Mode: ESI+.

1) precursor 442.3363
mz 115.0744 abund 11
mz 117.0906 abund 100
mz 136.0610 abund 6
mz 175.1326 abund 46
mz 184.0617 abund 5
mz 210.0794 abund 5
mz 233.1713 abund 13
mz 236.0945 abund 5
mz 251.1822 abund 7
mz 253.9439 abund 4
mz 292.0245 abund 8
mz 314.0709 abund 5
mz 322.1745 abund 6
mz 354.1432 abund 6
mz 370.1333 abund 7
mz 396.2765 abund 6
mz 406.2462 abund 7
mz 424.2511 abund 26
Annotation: [M+NH4]+ of C21H44O8; a weak lead is PPG (7), CC(O)COC(C)COC(C)COC(C)COC(C)COC(C)COC(C)CO or something close to it. A better scan would help confirm this. Retention 3.3 min.
Chance of each structure for C21H44O8 [M+NH4]+: PPG (7), CC(O)COC(C)COC(C)COC(C)COC(C)COC(C)COC(C)CO (0.28) | something else (0.72)

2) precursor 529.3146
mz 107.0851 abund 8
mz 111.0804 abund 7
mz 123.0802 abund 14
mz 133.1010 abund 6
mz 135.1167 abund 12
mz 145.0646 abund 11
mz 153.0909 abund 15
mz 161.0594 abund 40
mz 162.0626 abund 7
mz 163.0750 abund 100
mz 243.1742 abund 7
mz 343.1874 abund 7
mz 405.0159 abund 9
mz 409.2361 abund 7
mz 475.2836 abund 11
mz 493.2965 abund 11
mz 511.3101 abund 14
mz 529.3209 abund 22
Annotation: Mass differences fit 3 H2O to 475.2836. Best ion formula, uncertain: C31H45O7+. A better scan would help confirm this. Retention 3.4 min.

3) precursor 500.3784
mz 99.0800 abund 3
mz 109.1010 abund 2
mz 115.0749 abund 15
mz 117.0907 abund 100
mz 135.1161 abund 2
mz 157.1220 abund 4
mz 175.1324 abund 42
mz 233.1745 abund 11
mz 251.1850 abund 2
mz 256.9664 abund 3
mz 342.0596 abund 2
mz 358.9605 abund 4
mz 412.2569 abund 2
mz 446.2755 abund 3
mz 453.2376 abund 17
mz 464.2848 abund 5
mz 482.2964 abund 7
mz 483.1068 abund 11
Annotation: [M+NH4]+ of C24H50O9, probably PPG (8), CC(O)COC(C)COC(C)COC(C)COC(C)COC(C)COC(C)COC(C)CO. Class: Organooxygen compounds. Retention 3.5 min.
Chance of each structure for C24H50O9 [M+NH4]+: PPG (8), CC(O)COC(C)COC(C)COC(C)COC(C)COC(C)COC(C)COC(C)CO (0.87) | something else (0.13)

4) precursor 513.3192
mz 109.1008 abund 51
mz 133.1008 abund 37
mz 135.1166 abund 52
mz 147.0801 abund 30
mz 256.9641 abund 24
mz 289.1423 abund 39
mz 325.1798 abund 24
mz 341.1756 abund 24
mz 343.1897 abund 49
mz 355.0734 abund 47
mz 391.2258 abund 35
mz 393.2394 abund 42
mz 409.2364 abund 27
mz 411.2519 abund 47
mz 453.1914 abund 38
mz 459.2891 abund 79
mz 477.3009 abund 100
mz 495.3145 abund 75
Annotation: Mass differences fit 3 H2O to 459.2891. Fragment formulas: 459.2891 C31H39O3+, 411.2519 C26H35O4+, 343.1897 C21H27O4+, 289.1423 C17H21O4+, 135.1166 C10H15+, 109.1008 C8H13+. Ion C31H45O6+, likely [M+H]+ of C31H44O6; structure open. Retention 3.4 min.

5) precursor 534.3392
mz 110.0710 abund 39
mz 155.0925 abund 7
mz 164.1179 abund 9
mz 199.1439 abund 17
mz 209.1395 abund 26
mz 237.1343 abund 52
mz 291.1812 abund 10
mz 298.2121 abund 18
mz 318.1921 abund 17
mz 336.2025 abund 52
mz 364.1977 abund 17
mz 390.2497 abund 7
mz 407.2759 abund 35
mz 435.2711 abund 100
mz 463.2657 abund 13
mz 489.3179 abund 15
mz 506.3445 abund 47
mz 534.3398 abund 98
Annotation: Mass differences fit CO to 506.3445, CH3NO to 489.3179. Ion C26H44N7O5+, likely [M+H]+ of C26H43N7O5; structure open. Retention 3.3 min.
Chance of each structure for C26H43N7O5 [M+H]+: CC(C)C1NC(=O)C(Cc2cnc[nH]2)NC(=O)C(C(C)C)NC(=O)C(C(C)C)NC(=O)C(C(C)C)NC1=O (in silico) (0.22) | something else (0.78)

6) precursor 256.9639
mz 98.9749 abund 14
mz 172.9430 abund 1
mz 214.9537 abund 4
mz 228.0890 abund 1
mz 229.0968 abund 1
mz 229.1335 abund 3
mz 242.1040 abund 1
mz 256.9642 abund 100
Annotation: Reads as inorganic or metal-containing ion. Retention 3.3 min.

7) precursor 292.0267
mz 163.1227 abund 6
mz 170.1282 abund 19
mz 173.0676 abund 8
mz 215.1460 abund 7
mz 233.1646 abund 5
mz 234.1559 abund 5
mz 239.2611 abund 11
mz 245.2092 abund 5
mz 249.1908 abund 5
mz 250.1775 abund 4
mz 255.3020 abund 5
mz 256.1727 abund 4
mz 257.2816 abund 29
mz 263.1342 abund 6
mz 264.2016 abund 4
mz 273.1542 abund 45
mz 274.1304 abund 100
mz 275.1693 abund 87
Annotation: No formula scored well. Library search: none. Retention 3.3 min.

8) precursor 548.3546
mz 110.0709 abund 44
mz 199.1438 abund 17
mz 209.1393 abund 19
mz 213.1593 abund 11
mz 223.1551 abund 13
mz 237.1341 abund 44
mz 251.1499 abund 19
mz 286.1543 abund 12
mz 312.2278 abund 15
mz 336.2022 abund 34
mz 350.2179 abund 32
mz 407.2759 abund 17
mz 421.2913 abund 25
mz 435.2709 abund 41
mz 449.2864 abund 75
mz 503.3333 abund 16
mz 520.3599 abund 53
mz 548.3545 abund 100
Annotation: Mass differences fit CO to 520.3599, CH3NO to 503.3333. Ion C27H46N7O5+, likely [M+H]+ of C27H45N7O5; structure open. Class: Carboxylic acids and derivatives. Retention 3.5 min.

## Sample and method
Source given for the study: soil microbial community
Acquired on: LTQ Orbitrap Velos Pro
Method: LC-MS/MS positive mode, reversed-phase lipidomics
Treatment: dry soil, no rewetting
Material: arid grassland soil
Time: 0 min after wet-up
Dataset: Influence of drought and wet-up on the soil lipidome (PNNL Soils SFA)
Tags: soil lipidomics, drought, wet-up
MassIVE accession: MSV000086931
